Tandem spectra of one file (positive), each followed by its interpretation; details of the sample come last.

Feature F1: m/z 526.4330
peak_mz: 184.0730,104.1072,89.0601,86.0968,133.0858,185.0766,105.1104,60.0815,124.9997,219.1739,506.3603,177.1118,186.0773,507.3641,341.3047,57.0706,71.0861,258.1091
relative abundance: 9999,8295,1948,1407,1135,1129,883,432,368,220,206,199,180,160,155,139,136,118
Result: Low-mass fragments fit 133.0858 C6H13O3+, 104.1072 C5H14NO+, 89.0601 C4H9O2+, 86.0968 C5H12N+. Commonly read as 104.1072 (choline), 89.0601 (polyethylene glycol unit), though other structures fit. RT 52.7 min.

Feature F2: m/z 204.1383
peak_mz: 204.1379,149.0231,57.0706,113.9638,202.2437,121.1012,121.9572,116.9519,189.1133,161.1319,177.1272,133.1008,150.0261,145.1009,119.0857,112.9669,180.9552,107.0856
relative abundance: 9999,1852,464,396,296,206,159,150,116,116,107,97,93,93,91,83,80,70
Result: Best ion formula, uncertain: C13H18NO+. RT 52.7 min.

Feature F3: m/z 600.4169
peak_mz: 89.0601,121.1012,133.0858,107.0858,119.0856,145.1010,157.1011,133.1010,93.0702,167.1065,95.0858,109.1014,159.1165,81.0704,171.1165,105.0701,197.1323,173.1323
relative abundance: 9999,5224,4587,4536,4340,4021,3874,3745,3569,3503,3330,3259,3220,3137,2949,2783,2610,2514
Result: Low-mass fragments fit 173.1323 C13H17+, 171.1165 C13H15+, 159.1165 C12H15+, 157.1011 C12H13+, 145.1010 C11H13+, 133.1010 C10H13+, 133.0858 C6H13O3+, 121.1012 C9H13+, 119.0856 C9H11+, 109.1014 C8H13+, 107.0858 C8H11+, 105.0701 C8H9+, 95.0858 C7H11+, 93.0702 C7H9+, 89.0601 C4H9O2+, 81.0704 C6H9+. Commonly read as 133.0858 (polyethylene glycol unit), 89.0601 (polyethylene glycol unit), though other structures fit. RT 52.8 min.

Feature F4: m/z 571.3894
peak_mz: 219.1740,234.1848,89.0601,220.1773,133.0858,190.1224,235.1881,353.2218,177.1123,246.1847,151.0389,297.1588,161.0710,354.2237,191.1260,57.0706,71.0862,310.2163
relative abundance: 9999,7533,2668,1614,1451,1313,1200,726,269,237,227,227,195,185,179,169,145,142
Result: Low-mass fragments fit 133.0858 C6H13O3+, 89.0601 C4H9O2+. Commonly read as 89.0601 (polyethylene glycol unit), though other structures fit. RT 52.8 min.

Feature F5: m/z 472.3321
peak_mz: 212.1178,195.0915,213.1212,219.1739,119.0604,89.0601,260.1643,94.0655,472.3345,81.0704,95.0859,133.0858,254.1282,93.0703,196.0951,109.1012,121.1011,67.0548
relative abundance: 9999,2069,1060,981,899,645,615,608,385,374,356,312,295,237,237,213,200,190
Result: Best ion formula, uncertain: C31H42N3O+. RT 52.8 min.
Annotated peaks: 94.0655 C6H8N+; 119.0604 C7H7N2+; 195.0915 C13H11N2+; 212.1178 C13H14N3+; 219.1739 C15H23O+; 472.3345 precursor

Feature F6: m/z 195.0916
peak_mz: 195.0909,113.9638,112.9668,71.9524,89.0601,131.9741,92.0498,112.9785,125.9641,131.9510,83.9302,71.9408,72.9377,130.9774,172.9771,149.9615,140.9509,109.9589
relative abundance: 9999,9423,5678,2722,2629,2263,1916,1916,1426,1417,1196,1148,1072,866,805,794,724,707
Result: Likely inorganic or metal-containing ion. RT 52.8 min.

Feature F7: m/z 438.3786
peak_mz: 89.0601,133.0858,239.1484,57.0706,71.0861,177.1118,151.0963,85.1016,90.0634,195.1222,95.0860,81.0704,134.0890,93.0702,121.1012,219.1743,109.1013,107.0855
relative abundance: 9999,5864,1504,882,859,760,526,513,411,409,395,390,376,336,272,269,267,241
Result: Likely formula C23H48O6 ([M+NH4]+, ion C23H52NO6+). Likely class: Organooxygen compounds. RT 52.8 min.
Structure candidates for C23H48O6 [M+NH4]+, most likely first: 2-[2-[2-[2-(2-tridecoxyethoxy)ethoxy]ethoxy]ethoxy]ethanol, CCCCCCCCCCCCCOCCOCCOCCOCCOCCO, p=13%; CCCCCCCCCCCC(C)OCCOCCOCCOCCOCCO (in silico), p=8%; CCCCCCCC(CCCCC)OCCOCCOCCOCCOCCO, p=3%; other, p=76%
Annotated peaks: 57.0706 C4H9+; 71.0861 C5H11+; 85.1016 C6H13+; 151.0963 C6H15O4+; 195.1222 C8H19O5+; 239.1484 C10H23O6+

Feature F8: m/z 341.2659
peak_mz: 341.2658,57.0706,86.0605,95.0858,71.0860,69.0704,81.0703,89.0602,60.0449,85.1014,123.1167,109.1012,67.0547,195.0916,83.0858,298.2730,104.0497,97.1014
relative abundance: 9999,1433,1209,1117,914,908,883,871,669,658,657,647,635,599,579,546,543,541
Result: Likely Triethylene Glycol Monododecyl Ether, CCCCCCCCCCCCOCCOCCOCCO or a close isomer (C18H38O4, [M+Na]+). Likely class: Organooxygen compounds. Another ion of the same compound would help confirm this. RT 52.8 min.
Annotated peaks: 57.0706 C4H9+; 67.0547 C5H7+; 69.0704 C5H9+; 71.0860 C5H11+; 81.0703 C6H9+; 83.0858 C6H11+; 85.1014 C6H13+; 95.0858 C7H11+; 97.1014 C7H13+; 109.1012 C8H13+; 123.1167 C9H15+; 341.2658 precursor

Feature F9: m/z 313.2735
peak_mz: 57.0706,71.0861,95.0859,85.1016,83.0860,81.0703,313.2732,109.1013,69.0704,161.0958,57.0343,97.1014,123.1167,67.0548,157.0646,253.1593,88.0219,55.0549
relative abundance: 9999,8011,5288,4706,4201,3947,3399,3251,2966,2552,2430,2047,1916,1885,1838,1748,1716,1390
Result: Likely the lipid MG 16:0 (C19H38O4, [M+H-H2O]+). RT 52.8 min.
Annotated peaks: 55.0549 C4H7+; 57.0343 C3H5O+; 57.0706 C4H9+; 67.0548 C5H7+; 69.0704 C5H9+; 71.0861 C5H11+; 81.0703 C6H9+; 83.0860 C6H11+; 85.1016 C6H13+; 95.0859 C7H11+; 97.1014 C7H13+; 109.1013 C8H13+; 123.1167 C9H15+; 313.2732 precursor

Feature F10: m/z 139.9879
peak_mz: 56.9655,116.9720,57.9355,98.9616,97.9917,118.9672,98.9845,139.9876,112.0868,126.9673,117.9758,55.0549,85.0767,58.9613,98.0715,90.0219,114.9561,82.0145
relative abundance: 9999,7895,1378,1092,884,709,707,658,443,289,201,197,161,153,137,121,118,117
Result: Likely inorganic or metal-containing ion. RT 52.8 min.

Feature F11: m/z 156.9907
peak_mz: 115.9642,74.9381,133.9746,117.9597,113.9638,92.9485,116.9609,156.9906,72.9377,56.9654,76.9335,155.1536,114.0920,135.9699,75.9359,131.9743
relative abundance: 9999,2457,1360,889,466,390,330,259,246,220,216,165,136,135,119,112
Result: Likely inorganic or metal-containing ion. RT 52.8 min.

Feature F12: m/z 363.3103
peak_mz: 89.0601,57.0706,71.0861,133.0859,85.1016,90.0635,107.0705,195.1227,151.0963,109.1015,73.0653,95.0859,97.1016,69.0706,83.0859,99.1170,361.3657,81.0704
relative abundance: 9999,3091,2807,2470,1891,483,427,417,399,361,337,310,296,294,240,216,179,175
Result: Likely 3,6,9,12-Tetraoxatetracosan-1-ol, CCCCCCCCCCCCOCCOCCOCCOCCO or a close isomer (C20H42O5, [M+H]+). Likely class: Organooxygen compounds. RT 52.9 min.
Structure candidates for C20H42O5 [M+H]+, most likely first: 3,6,9,12-Tetraoxatetracosan-1-ol, CCCCCCCCCCCCOCCOCCOCCOCCO, p=84%; other, p=16%
Annotated peaks: 57.0706 C4H9+; 71.0861 C5H11+; 85.1016 C6H13+; 107.0705 C4H11O3+; 195.1227 C8H19O5+

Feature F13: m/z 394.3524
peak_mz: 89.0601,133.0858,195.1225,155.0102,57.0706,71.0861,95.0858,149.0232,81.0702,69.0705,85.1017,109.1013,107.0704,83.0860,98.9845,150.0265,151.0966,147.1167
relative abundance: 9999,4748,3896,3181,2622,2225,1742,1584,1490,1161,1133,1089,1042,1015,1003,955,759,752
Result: Best ion formula, uncertain: C21H48NO5+. RT 52.9 min.
Structure candidates for C21H44O5 [M+NH4]+, most likely first: 2-[2-[2-(2-tridecoxyethoxy)ethoxy]ethoxy]ethanol, CCCCCCCCCCCCCOCCOCCOCCOCCO, p=14%; 2-[2-[2-(2-tridecan-7-yloxyethoxy)ethoxy]ethoxy]ethanol, CCCCCCC(CCCCCC)OCCOCCOCCOCCO, p=4%; CCCCCCCCCCCC(C)OCCOCCOCCOCCO (in silico), p=4%; other, p=78%
Annotated peaks: 57.0706 C4H9+; 69.0705 C5H9+; 71.0861 C5H11+; 81.0702 C6H9+; 83.0860 C6H11+; 85.1017 C6H13+; 95.0858 C7H11+; 107.0704 C4H11O3+; 109.1013 C8H13+; 147.1167 C11H15+; 151.0966 C6H15O4+; 195.1225 C8H19O5+

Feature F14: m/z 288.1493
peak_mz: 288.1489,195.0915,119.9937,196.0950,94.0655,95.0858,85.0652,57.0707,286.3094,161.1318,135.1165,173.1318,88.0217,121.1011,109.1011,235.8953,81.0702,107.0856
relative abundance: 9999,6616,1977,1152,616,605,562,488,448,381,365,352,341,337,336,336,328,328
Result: [M+H]+ of C19H17N3; a weak lead is Triphenylguanidine, c1ccc(N=C(Nc2ccccc2)Nc2ccccc2)cc1 or something close to it. RT 52.9 min.
Structure candidates for C19H17N3 [M+H]+, most likely first: Triphenylguanidine, c1ccc(N=C(Nc2ccccc2)Nc2ccccc2)cc1, p=12%; C.I. Basic Red 9, N=C1C=CC(=C(c2ccc(N)cc2)c2ccc(N)cc2)C=C1, p=6%; other, p=82%
Annotated peaks: 57.0707 C4H9+; 81.0702 C6H9+; 94.0655 C6H8N+; 95.0858 C7H11+; 107.0856 C8H11+; 121.1011 C9H13+; 195.0915 C13H11N2+; 288.1489 precursor

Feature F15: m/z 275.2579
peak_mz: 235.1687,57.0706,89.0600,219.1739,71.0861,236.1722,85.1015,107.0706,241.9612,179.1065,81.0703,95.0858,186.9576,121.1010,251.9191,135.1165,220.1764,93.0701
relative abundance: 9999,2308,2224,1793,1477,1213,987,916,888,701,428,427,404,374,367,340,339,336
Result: Ion formula C16H35O3+; adduct and structure open. Some main peaks are unassigned, so the spectrum may be mixed. RT 52.9 min.

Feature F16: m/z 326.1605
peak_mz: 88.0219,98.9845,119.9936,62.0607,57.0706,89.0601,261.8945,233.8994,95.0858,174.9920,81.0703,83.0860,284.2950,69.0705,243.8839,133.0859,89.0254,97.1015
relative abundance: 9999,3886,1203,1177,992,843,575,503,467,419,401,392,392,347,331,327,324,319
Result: [M+H]+ of C17H27NOS2; a weak lead is CN(C)C(=S)Sc1cc(C(C)(C)C)c(O)c(C(C)(C)C)c1 or something close to it. RT 52.9 min.
Structure candidates for C17H27NOS2 [M+H]+, most likely first: CN(C)C(=S)Sc1cc(C(C)(C)C)c(O)c(C(C)(C)C)c1, p=28%; other, p=72%
Annotated peaks: 57.0706 C4H9+; 62.0607 C2H8NO+; 81.0703 C6H9+; 88.0219 C3H6NS+; 95.0858 C7H11+; 119.9936 C3H6NS2+

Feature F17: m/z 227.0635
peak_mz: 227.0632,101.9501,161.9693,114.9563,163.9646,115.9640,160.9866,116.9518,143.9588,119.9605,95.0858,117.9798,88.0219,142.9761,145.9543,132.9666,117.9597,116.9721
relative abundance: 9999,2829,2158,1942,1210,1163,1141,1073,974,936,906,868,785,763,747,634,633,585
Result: No annotation. RT 52.9 min.

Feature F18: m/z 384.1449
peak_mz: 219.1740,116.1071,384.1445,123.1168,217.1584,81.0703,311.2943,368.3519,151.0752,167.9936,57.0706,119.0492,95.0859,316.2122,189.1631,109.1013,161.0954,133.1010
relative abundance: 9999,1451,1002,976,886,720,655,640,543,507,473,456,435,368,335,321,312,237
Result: Candidate ion formulas, none certain: C22H26NOS2+ 0.35. Low-mass fragments fit 123.1168 C9H15+, 116.1071 C6H14NO+, 81.0703 C6H9+. RT 52.9 min.

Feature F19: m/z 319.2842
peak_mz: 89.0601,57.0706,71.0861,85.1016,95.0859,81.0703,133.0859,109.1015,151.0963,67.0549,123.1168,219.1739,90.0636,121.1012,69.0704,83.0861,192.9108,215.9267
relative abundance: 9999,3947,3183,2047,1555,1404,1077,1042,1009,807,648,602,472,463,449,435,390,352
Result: Likely formula C18H38O4 ([M+H]+, ion C18H39O4+). Likely class: Organooxygen compounds. RT 52.9 min.
Structure candidates for C18H38O4 [M+H]+, most likely first: Triethylene Glycol Monododecyl Ether, CCCCCCCCCCCCOCCOCCOCCO, p=30%; other, p=70%
Annotated peaks: 57.0706 C4H9+; 67.0549 C5H7+; 69.0704 C5H9+; 71.0861 C5H11+; 81.0703 C6H9+; 83.0861 C6H11+; 85.1016 C6H13+; 95.0859 C7H11+; 109.1015 C8H13+; 121.1012 C9H13+; 123.1168 C9H15+; 151.0963 C6H15O4+

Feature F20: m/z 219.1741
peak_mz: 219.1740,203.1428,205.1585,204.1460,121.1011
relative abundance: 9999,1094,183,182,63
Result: Likely formula C15H22O ([M+H]+, ion C15H23O+). RT 52.9 min.
Structure candidates for C15H22O [M+H]+, most likely first: 2,2,3,4,5,6,7-heptamethyl-4H-1-benzofuran, CC1=C2OC(C)(C)C(C)=C2C(C)C(C)=C1C, p=14%; C=C(C)C1(CCC=C=O)CCC(C)=CC1C, p=10%; 3,4,4a,8,8-pentamethyl-6,7-dihydro-5H-naphthalen-2-one, CC1=C(C)C2(C)CCCC(C)(C)C2=CC1=O, p=9%; other, p=67%
Annotated peaks: 121.1011 C9H13+; 203.1428 C14H19O+; 205.1585 C14H21O+; 219.1740 precursor

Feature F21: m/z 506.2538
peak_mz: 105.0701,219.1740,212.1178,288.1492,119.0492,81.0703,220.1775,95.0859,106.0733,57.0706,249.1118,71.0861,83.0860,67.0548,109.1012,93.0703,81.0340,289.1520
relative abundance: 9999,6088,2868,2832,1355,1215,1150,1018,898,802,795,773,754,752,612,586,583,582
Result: Low-mass fragments fit 109.1012 C8H13+, 105.0701 C8H9+, 95.0859 C7H11+, 93.0703 C7H9+, 83.0860 C6H11+, 81.0703 C6H9+, 81.0340 C5H5O+, 71.0861 C5H11+. RT 52.9 min.

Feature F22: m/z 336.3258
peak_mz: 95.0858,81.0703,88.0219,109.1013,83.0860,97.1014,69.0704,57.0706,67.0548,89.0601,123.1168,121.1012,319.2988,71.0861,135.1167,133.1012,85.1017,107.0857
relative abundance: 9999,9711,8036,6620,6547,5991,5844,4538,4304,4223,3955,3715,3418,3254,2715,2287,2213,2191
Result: A weak lead: FA 22:2 amide, C22H41NO, [M+H]+. RT 52.9 min.
Annotated peaks: 57.0706 C4H9+; 67.0548 C5H7+; 69.0704 C5H9+; 71.0861 C5H11+; 81.0703 C6H9+; 83.0860 C6H11+; 85.1017 C6H13+; 95.0858 C7H11+; 97.1014 C7H13+; 107.0857 C8H11+; 109.1013 C8H13+; 121.1012 C9H13+; 123.1168 C9H15+; 133.1012 C10H13+; 135.1167 C10H15+

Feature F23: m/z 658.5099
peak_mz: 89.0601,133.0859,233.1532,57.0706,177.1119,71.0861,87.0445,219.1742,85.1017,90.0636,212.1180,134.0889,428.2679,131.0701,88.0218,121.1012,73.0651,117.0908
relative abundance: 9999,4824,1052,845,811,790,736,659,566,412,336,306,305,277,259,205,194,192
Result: [M+NH4]+ of C33H68O11; a weak lead is C13-Alcohol-10-ethoxylate, CCCCCCCCCCCCCOCCOCCOCCOCCOCCOCCOCCOCCOCCOCCO or something close to it. Likely class: Organooxygen compounds. RT 52.9 min.
Structure candidates for C33H68O11 [M+NH4]+, most likely first: C13-Alcohol-10-ethoxylate, CCCCCCCCCCCCCOCCOCCOCCOCCOCCOCCOCCOCCOCCOCCO, p=51%; CC(C)CCCCCCCCCCOCCOCCOCCOCCOCCOCCOCCOCCOCCOCCO, p=5%; other, p=44%
Annotated peaks: 57.0706 C4H9+; 71.0861 C5H11+; 85.1017 C6H13+; 87.0445 C4H7O2+; 89.0601 C4H9O2+; 133.0859 C6H13O3+; 177.1119 C8H17O4+; 219.1742 C15H23O+; 233.1532 C15H21O2+

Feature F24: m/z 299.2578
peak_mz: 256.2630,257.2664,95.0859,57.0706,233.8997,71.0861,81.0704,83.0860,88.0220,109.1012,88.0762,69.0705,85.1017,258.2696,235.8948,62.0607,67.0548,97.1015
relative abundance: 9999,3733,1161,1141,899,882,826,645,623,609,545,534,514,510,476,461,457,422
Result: Low-mass fragments fit 109.1012 C8H13+, 95.0859 C7H11+, 88.0762 C4H10NO+, 85.1017 C6H13+, 83.0860 C6H11+, 81.0704 C6H9+. RT 52.9 min.

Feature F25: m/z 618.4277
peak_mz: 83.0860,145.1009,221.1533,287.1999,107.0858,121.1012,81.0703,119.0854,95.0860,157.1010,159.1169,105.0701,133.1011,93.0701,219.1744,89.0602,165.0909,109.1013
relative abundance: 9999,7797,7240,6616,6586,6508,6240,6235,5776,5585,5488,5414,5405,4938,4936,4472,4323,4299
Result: Low-mass fragments fit 159.1169 C12H15+, 157.1010 C12H13+, 145.1009 C11H13+, 133.1011 C10H13+, 121.1012 C9H13+, 119.0854 C9H11+, 109.1013 C8H13+, 107.0858 C8H11+, 105.0701 C8H9+, 95.0860 C7H11+, 93.0701 C7H9+, 89.0602 C4H9O2+, 83.0860 C6H11+, 81.0703 C6H9+. Commonly read as 89.0602 (polyethylene glycol unit), though other structures fit. RT 53.0 min.

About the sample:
Organism or sample type: Nelumbo nucifera
Instrument: Q Exactive
Study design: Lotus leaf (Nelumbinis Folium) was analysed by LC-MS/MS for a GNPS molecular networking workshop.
Material: leaf
Method: Q Exactive
Title: Workshop molecular network
